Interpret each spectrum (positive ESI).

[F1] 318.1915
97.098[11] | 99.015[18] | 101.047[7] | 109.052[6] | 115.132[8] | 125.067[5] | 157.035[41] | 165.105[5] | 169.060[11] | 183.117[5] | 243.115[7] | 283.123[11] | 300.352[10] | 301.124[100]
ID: Composition C15H28NO6+; not identified further. A better scan would help confirm this. Much of the strong signal is not assigned to this ion. tR 173 s.

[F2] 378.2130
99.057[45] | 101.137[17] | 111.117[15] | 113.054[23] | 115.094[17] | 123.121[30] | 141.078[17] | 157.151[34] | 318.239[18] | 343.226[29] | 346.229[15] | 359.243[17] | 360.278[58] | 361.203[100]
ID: Low-mass fragments fit 111.117 C8H15+. tR 171 s.

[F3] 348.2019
97.065[70] C6H9O+ | 99.044[61] C5H7O2+ | 101.060[44] C5H9O2+ | 109.064[43] C7H9O+ | 111.044[33] C6H7O2+ | 111.080[38] C7H11O+ | 113.060[100] C6H9O2+ | 115.075[40] C6H11O2+ | 123.080[56] C8H11O+ | 127.075[49] C7H11O2+ | 157.086[29] C8H13O3+ (C8H17NO4 lost) | 169.086[40] C9H13O3+ (C7H17NO4 lost) | 229.145[26] | 316.137[89]
ID: C16H30NO7+; most likely C16H26O7 as [M+NH4]+. No structure assigned. A better scan would help confirm this. Confidence 0.86. tR 177 s.

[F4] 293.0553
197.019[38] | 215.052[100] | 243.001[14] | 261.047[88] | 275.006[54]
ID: Likely inorganic or metal-containing ion. A better scan would help confirm this. Confidence 0.78. tR 150 s.

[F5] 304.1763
97.064[34] C6H9O+ | 99.044[56] C5H7O2+ | 101.060[27] C5H9O2+ | 113.060[53] C6H9O2+ (C8H17NO4 lost) | 127.076[36] C7H11O2+ (C7H15NO4 lost) | 159.066[39] C7H11O4+ (C7H15NO2 lost) | 169.086[53] C9H13O3+ (C5H13NO3 lost) | 185.118[29] C10H17O3+ (C4H9NO3 lost) | 212.237[28] | 215.128[100] C11H19O4+ (C3H7NO2 lost) | 241.106[26] | 269.140[26] | 286.188[25] | 287.116[24]
ID: C14H26NO6+; most likely C14H22O6 as [M+NH4]+. No structure assigned. Confidence 0.77. tR 190 s.

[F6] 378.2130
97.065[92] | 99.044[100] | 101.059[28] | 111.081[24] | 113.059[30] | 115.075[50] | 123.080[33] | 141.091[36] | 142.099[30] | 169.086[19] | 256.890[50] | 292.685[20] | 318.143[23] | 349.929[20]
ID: Candidate ion formulas, none certain: C17H32NO8+, score 0.49; C18H36NO3S2+, score 0.10. Low-mass fragments fit 141.091 C8H13O2+, 115.075 C6H11O2+, 111.081 C7H11O+, 99.044 C5H7O2+, 97.065 C6H9O+. tR 170 s.

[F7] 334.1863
97.065[100] C6H9O+ | 99.044[94] C5H7O2+ | 101.060[41] C5H9O2+ | 109.065[41] C7H9O+ | 113.059[70] C6H9O2+ | 115.075[61] C6H11O2+ | 131.071[37] C6H11O3+ | 157.085[41] C8H13O3+ (C7H15NO4 lost) | 169.086[44] C9H13O3+ (C6H15NO4 lost) | 176.066[26] | 215.128[45] C11H19O4+ (C4H9NO3 lost) | 226.846[17] | 274.111[46] | 302.144[28]
ID: C15H28NO7+; most likely C15H24O7 as [M+NH4]+. No structure assigned. A better scan would help confirm this. Confidence 0.73. tR 168 s.

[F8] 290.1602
101.060[10] C5H9O2+ (C8H15NO4 lost) | 127.076[25] C7H11O2+ (C6H13NO4 lost) | 139.112[10] C9H15O+ (C4H9NO5 lost) | 167.107[18] C10H15O2+ (C3H9NO4 lost) | 169.086[100] C9H13O3+ (C4H11NO3 lost) | 185.118[22] C10H17O3+ (C3H7NO3 lost) | 217.097[12] | 227.128[42] C12H19O4+ (CH5NO2 lost) | 229.144[19] C12H21O4+ (CH3NO2 lost) | 230.107[9] | 230.147[80] | 231.150[17] | 237.112[11] C13H17O4+ (2 H2O + NH3 lost) | 273.133[25] C13H21O6+ (NH3 lost)
ID: C13H24NO6+; most likely C13H20O6 as [M+NH4]+. No structure assigned. A better scan would help confirm this. Confidence 0.85. tR 173 s.
Chance of each structure for C13H20O6 [M+NH4]+: 6,8-dioxotridecanedioic acid, O=C(O)CCCCC(=O)CC(=O)CCCCC(=O)O: 0.04; CCC1CC(=O)OC(C)CC(=O)OC(C)CC(=O)O1: 0.03; CC(C)(CC(=O)CC(=O)CC(C)(C)C(=O)O)C(=O)O (in silico): 0.03; something else: 0.90

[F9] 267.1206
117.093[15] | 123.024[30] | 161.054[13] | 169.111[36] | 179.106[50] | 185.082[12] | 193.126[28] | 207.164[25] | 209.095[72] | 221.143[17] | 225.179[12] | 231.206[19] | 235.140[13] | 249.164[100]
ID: Composition C12H20NaO5+; not identified further. A better scan would help confirm this. Much of the strong signal is not assigned to this ion. tR 164 s.

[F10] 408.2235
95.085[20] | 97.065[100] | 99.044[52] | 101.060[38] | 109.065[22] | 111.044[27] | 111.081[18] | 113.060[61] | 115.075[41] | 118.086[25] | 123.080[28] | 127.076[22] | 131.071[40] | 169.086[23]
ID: Candidate ion formulas, none certain: C18H34NO9+, score 0.76; C19H38NO4S2+, score 0.12. Under C18H34NO9+: main product ions: 169.086 C9H13O3+, 131.071 C6H11O3+, 127.076 C7H11O2+, 123.080 C8H11O+, 115.075 C6H11O2+, 113.060 C6H9O2+, 111.081 C7H11O+, 111.044 C6H7O2+, 109.065 C7H9O+, 101.060 C5H9O2+, 99.044 C5H7O2+, 97.065 C6H9O+, 95.085 C7H11+. tR 180 s.

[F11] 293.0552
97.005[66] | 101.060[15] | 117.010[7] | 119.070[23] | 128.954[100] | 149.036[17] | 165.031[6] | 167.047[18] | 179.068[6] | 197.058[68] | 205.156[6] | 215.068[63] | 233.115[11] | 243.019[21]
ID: Likely inorganic or metal-containing ion. A better scan would help confirm this. Confidence 0.78. tR 159 s.

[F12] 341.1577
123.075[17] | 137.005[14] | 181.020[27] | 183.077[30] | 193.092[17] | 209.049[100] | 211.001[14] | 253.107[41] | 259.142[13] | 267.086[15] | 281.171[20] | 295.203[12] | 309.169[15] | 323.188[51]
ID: Tentative composition C15H26NaO7+. A better scan would help confirm this. Much of the strong signal is not assigned to this ion. tR 167 s.

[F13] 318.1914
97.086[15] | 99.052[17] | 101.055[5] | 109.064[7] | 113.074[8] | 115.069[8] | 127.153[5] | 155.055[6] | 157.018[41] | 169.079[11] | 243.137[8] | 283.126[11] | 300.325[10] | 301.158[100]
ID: Composition C15H28NO6+; not identified further. A better scan would help confirm this. Much of the strong signal is not assigned to this ion. tR 183 s.

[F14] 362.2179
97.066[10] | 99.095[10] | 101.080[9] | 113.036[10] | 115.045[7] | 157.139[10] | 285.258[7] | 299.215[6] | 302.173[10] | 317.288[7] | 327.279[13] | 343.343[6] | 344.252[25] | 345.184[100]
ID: Composition C17H32NO7+; not identified further. A better scan would help confirm this. Much of the strong signal is not assigned to this ion. tR 174 s.

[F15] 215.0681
97.005[100] CH6O3P+ (C5H10O3 lost) | 101.060[28] C5H9O2+ (CH7O4P lost) | 119.070[49] C5H11O3+ (CH5O3P lost) | 137.081[12] | 165.031[8] C5H10O4P+ (CH6O2 lost) | 215.069[29] C6H16O6P+ (precursor)
ID: Tentative composition C6H16O6P+. Confidence 0.68. tR 145 s.

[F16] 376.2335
97.065[37] C6H9O+ | 99.044[100] C5H7O2+ | 101.060[18] C5H9O2+ | 109.065[15] C7H9O+ | 111.080[10] C7H11O+ | 113.060[25] C6H9O2+ | 115.076[31] C6H11O2+ | 123.080[15] C8H11O+ | 125.060[9] C7H9O2+ | 127.075[9] C7H11O2+ | 141.091[16] C8H13O2+ | 142.099[21] | 157.086[36] C8H13O3+ | 169.086[8] C9H13O3+
ID: Tentative composition C18H34NO7+. A better scan would help confirm this. Confidence 0.81. tR 187 s.

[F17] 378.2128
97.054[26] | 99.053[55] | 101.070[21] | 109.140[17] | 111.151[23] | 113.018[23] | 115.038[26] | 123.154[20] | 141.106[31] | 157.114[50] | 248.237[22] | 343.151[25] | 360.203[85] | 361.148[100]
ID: Tentative composition C17H32NO8+. A better scan would help confirm this. Much of the strong signal is not assigned to this ion. tR 180 s.

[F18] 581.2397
251.118[5] C16H15N2O+ | 253.097[39] C15H13N2O2+ | 295.108[52] C17H15N2O3+ | 297.124[31] C17H17N2O3+ | 402.182[9] C24H24N3O3+ (C9H9NO3 lost) | 463.214[14] | 508.211[5] | 519.240[4] C32H31N4O3+ (CH2O3 lost) | 521.221[3] | 522.227[33] | 537.250[45] C32H33N4O4+ (CO2 lost) | 548.368[7] | 563.229[9] C33H31N4O5+ (H2O lost) | 581.240[100] C33H33N4O6+ (precursor)
ID: C33H33N4O6+; most likely C33H32N4O6 as [M+H]+. No structure assigned. Likely class: Tetrapyrroles and derivatives. Confidence 0.75. tR 146 s.

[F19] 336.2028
97.065[86] C6H9O+ | 99.044[48] C5H7O2+ | 101.060[41] C5H9O2+ | 115.076[52] C6H11O2+ | 123.080[46] C8H11O+ | 131.071[100] C6H11O3+ | 139.076[33] C8H11O2+ (C7H19NO5 lost) | 141.092[36] C8H13O2+ (C7H17NO5 lost) | 204.138[35] C13H18NO+ (C2H12O6 lost) | 222.149[40] C13H20NO2+ (C2H10O5 lost) | 277.143[75] | 288.158[29] | 318.126[29] | 318.214[67]
ID: Tentative composition C15H30NO7+. This ion alone may not settle the call. Confidence 0.68. tR 183 s.

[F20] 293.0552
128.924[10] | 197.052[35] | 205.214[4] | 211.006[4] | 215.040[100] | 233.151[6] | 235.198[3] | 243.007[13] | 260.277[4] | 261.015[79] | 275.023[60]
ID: Likely inorganic or metal-containing ion. A better scan would help confirm this. Confidence 0.78. tR 160 s.

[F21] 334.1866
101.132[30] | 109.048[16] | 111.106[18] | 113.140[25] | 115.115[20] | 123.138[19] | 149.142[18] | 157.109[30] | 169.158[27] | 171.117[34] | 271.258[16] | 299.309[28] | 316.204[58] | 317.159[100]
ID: Composition C15H28NO7+; not identified further. A better scan would help confirm this. tR 190 s.

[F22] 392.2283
97.065[89] C6H9O+ | 99.044[100] C5H7O2+ | 101.059[43] C5H9O2+ | 109.064[30] C7H9O+ | 113.060[72] C6H9O2+ | 115.076[44] C6H11O2+ | 123.080[31] C8H11O+ | 125.060[21] C7H9O2+ | 127.076[18] C7H11O2+ | 131.071[29] C6H11O3+ | 141.091[21] C8H13O2+ | 149.023[44] C8H5O3+ | 157.086[20] C8H13O3+ | 169.086[29] C9H13O3+
ID: Tentative composition C18H34NO8+. Confidence 0.64. tR 176 s.

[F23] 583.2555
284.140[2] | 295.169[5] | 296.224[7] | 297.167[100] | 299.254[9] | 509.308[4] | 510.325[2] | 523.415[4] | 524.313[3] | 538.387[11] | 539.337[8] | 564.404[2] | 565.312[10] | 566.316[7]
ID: Tentative composition C33H35N4O6+. tR 141 s.

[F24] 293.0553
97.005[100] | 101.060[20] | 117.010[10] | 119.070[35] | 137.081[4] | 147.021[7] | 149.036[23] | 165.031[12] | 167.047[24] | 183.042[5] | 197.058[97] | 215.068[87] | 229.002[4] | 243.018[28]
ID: Likely inorganic or metal-containing ion. A better scan would help confirm this. Confidence 0.78. tR 150 s.

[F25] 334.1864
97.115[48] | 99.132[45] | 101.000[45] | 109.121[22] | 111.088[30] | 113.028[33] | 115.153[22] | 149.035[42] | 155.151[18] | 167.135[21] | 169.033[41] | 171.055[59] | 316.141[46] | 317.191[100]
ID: Composition C15H28NO7+; not identified further. A better scan would help confirm this. Much of the strong signal is not assigned to this ion. tR 179 s.

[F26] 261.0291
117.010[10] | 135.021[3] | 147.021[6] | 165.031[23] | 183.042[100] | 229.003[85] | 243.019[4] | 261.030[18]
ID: Likely metal adduct ion. Confidence 0.72. tR 150 s.

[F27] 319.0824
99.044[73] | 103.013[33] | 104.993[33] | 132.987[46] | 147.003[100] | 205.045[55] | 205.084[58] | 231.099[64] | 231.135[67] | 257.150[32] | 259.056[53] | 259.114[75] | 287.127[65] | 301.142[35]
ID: Low-mass fragments fit 99.044 C5H7O2+. tR 158 s.

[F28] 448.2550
97.065[100] C6H9O+ | 99.044[84] C5H7O2+ | 101.060[37] C5H9O2+ | 109.065[37] C7H9O+ | 111.044[19] C6H7O2+ | 111.080[21] C7H11O+ | 113.060[62] C6H9O2+ | 115.075[83] C6H11O2+ | 123.081[28] C8H11O+ | 125.060[17] C7H9O2+ | 127.075[19] C7H11O2+ | 131.071[37] C6H11O3+ | 141.092[18] C8H13O2+ | 169.086[75] C9H13O3+
ID: Tentative composition C21H38NO9+. Confidence 0.59. tR 184 s.

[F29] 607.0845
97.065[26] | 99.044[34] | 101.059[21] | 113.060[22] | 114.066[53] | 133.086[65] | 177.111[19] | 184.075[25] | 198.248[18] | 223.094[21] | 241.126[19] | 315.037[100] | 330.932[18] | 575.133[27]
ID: Low-mass fragments fit 133.086 C6H13O3+, 114.066 C4H8N3O+, 113.060 C6H9O2+, 97.065 C6H9O+. Often a marker: 133.086 (polyethylene glycol unit); isomers are possible. tR 149 s.

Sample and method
Mass spectrometer: LTQ Velos ETD
Study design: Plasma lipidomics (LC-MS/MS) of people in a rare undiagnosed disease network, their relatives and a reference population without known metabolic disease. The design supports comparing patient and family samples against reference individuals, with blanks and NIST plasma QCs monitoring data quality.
Run type: pooled QC
Method: LC-MS/MS lipidomics positive mode
Title: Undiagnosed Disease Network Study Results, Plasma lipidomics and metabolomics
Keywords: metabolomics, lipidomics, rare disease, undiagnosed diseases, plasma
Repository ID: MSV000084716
